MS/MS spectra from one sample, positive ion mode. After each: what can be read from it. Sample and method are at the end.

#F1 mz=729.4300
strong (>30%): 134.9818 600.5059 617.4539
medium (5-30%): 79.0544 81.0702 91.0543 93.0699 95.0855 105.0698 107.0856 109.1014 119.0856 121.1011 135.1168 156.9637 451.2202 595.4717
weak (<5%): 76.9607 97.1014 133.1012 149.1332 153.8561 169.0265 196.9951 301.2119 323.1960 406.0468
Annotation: Fragments with one fitting formula: 135.1168 C10H15+, 121.1011 C9H13+, 119.0856 C9H11+, 109.1014 C8H13+, 107.0856 C8H11+, 105.0698 C8H9+, 95.0855 C7H11+, 93.0699 C7H9+, 91.0543 C7H7+, 81.0702 C6H9+, 79.0544 C6H7+. Elutes at 459 s.

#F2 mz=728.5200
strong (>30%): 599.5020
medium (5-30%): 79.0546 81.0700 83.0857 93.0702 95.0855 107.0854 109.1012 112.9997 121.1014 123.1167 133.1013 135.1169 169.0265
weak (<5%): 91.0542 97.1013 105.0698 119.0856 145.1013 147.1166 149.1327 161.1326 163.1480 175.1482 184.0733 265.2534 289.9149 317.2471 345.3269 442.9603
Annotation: Likely CCCCCC=CCC=CCCCCCCCC(=O)OCC(COP(=O)(O)OC)OC(=O)CCCCCCCC=CCC=CCCCCC or a close isomer (C40H71O8P, [M+NH4]+). Class: Glycerophospholipids. Elutes at 459 s.
Annotated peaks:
- m/z 79.0546 C6H7+
- m/z 81.0700 C6H9+
- m/z 83.0857 C6H11+
- m/z 93.0702 C7H9+
- m/z 95.0855 C7H11+
- m/z 107.0854 C8H11+
- m/z 109.1012 C8H13+
- m/z 112.9997 CH6O4P+
- m/z 121.1014 C9H13+
- m/z 123.1167 C9H15+
- m/z 133.1013 C10H13+
- m/z 135.1169 C10H15+
- m/z 169.0265 C4H10O5P+
- m/z 599.5020 C39H67O4+
Ranked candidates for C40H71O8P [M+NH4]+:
- CCCCCC=CCC=CCCCCCCCC(=O)OCC(COP(=O)(O)OC)OC(=O)CCCCCCCC=CCC=CCCCCC (0.74)
- CCC=CCC=CCC=CCCCCCCCCCC(=O)OC(COC(=O)CCCCCCCC=CCCCCCC)COP(=O)(O)OC (0.03)
- other (0.23)

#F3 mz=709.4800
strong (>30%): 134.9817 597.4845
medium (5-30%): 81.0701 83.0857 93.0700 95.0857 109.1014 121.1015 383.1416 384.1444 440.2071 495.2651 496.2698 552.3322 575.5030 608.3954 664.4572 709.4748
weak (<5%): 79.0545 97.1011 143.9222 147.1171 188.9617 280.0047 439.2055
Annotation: Likely formula C38H71O8P ([M+Na]+, ion C38H71NaO8P+). Elutes at 460 s.
Annotated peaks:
- m/z 79.0545 C6H7+
- m/z 81.0701 C6H9+
- m/z 83.0857 C6H11+
- m/z 93.0700 C7H9+
- m/z 95.0857 C7H11+
- m/z 109.1014 C8H13+
- m/z 121.1015 C9H13+
- m/z 134.9817 CH5NaO4P+
- m/z 709.4748 C38H71NaO8P+ (precursor)
Ranked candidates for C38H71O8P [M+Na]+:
- CCCCCC=CCC=CCCCCCCCC(=O)OC(COC(=O)CCCCCCCCCCCCCCC)COP(=O)(O)OC (0.30)
- CCCC=CCC=CCCCCCCCC(=O)OC(COC(=O)CCCCCCCCCCCCCCCCC)COP(=O)(O)OC (0.05)
- CCCCCCC=CCC=CCCCCCCCC(=O)OC(COC(=O)CCCCCCCCCCCCCC)COP(=O)(O)OC (0.05)
- CCCCC=CCCCCCCCC(=O)OCC(COP(=O)(O)OC)OC(=O)CCCCCCCCCC=CCCCCCCCC (0.04)
- CCCCC=CCC=CCCCCCCCC(=O)OC(COC(=O)CCCCCCCCCCCCCCCC)COP(=O)(O)OC (0.03)
- other (0.53)

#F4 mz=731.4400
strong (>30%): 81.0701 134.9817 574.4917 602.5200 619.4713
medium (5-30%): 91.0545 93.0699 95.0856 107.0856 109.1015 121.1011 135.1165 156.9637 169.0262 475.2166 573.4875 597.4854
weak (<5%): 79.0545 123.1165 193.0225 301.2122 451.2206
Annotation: Tentative composition C43H65NaO6P+. Another ion of the same compound would help confirm this. Elutes at 460 s.

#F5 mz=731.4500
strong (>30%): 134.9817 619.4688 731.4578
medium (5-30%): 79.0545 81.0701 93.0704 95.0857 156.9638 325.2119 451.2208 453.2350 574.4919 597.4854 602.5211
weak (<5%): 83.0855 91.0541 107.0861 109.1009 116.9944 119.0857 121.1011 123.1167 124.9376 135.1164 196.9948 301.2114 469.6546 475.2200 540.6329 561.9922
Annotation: Fragments with one fitting formula: 95.0857 C7H11+, 93.0704 C7H9+, 81.0701 C6H9+, 79.0545 C6H7+. Elutes at 461 s.

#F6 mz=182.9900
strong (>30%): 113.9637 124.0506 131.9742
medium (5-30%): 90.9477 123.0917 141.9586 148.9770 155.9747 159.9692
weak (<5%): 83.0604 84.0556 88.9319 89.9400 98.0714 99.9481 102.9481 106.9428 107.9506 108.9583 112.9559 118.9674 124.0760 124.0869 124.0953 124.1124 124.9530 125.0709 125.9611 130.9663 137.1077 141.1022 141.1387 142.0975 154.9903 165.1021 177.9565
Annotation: Reads as inorganic or metal-containing ion. Elutes at 462 s.

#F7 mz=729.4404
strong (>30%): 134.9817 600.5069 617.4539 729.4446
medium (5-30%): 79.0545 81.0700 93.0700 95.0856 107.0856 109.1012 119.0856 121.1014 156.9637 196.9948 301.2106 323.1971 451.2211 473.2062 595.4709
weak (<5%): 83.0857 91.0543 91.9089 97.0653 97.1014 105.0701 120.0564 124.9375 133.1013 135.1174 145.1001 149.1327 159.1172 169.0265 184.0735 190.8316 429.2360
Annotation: Fragments with one fitting formula: 121.1014 C9H13+, 119.0856 C9H11+, 109.1012 C8H13+, 107.0856 C8H11+, 105.0701 C8H9+, 95.0856 C7H11+, 93.0700 C7H9+, 81.0700 C6H9+, 79.0545 C6H7+. Elutes at 462 s.

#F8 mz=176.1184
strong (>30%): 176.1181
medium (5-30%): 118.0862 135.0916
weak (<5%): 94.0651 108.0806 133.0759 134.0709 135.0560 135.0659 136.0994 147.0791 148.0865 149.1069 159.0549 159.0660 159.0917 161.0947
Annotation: Composition C10H14N3+; not identified further. Elutes at 463 s.

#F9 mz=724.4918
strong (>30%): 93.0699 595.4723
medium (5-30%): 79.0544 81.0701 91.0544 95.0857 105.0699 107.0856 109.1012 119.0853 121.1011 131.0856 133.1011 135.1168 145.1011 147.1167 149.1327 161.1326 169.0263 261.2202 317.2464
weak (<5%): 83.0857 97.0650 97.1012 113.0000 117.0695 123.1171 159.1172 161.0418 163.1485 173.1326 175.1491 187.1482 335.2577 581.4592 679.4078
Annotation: Tentative composition C40H71NO8P+. Elutes at 463 s.
Annotated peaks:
- m/z 79.0544 C6H7+
- m/z 81.0701 C6H9+
- m/z 91.0544 C7H7+
- m/z 93.0699 C7H9+
- m/z 95.0857 C7H11+
- m/z 105.0699 C8H9+
- m/z 107.0856 C8H11+
- m/z 109.1012 C8H13+
- m/z 119.0853 C9H11+
- m/z 121.1011 C9H13+
- m/z 131.0856 C10H11+
- m/z 133.1011 C10H13+
- m/z 135.1168 C10H15+
- m/z 145.1011 C11H13+
- m/z 147.1167 C11H15+
- m/z 149.1327 C11H17+
- m/z 161.1326 C12H17+
- m/z 169.0263 C4H10O5P+
- m/z 173.1326 C13H17+
- m/z 261.2202 C18H29O+
- m/z 317.2464 C21H33O2+
- m/z 335.2577 C21H35O3+

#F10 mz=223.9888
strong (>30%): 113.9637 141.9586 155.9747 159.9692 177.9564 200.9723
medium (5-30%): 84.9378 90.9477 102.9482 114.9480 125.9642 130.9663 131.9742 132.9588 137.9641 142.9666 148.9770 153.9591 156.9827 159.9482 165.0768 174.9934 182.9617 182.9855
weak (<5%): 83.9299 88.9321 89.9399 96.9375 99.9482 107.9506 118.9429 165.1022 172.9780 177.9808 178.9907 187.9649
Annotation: Reads as inorganic or metal-containing ion. Elutes at 464 s.

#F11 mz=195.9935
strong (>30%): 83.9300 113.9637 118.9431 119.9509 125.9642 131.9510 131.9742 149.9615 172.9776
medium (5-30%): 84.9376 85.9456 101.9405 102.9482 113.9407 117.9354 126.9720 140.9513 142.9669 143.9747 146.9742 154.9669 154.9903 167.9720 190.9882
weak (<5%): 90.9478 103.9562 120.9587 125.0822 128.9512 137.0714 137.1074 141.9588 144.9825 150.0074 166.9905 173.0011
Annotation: Reads as inorganic or metal-containing ion. Elutes at 464 s.

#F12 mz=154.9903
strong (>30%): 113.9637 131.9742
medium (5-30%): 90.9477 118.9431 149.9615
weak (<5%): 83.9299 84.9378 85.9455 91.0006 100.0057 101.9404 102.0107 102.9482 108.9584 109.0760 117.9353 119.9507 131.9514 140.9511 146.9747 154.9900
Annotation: Reads as inorganic or metal-containing ion. Elutes at 465 s.

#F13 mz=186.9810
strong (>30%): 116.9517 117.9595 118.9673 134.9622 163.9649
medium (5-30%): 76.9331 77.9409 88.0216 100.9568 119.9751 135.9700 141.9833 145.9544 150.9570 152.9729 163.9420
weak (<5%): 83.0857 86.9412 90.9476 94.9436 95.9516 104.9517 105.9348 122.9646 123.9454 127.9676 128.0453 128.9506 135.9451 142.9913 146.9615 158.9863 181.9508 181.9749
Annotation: Reads as inorganic or metal-containing ion. Elutes at 465 s.

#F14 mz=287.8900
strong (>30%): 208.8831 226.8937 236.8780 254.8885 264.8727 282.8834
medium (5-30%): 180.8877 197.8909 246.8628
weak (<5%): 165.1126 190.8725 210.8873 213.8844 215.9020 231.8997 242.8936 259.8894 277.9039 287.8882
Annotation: Reads as inorganic or metal-containing ion. Elutes at 466 s.

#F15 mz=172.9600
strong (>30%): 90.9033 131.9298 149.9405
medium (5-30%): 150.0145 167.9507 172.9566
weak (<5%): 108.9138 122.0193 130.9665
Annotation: Reads as inorganic or metal-containing ion. Elutes at 466 s.

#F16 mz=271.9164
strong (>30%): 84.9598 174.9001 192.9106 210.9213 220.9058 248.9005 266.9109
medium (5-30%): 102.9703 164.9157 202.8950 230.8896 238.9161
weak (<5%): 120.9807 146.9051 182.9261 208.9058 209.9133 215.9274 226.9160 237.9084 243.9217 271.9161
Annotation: Reads as inorganic or metal-containing ion. Elutes at 466 s.

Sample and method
Source: Cucumis melo
Acquired on: q-exactive
This injection: treatment: untreated seeds (control); material: root; time: 45 days plant
Study: Bacterized plants 2 - control and 3610
Tags: Bacillus, melon
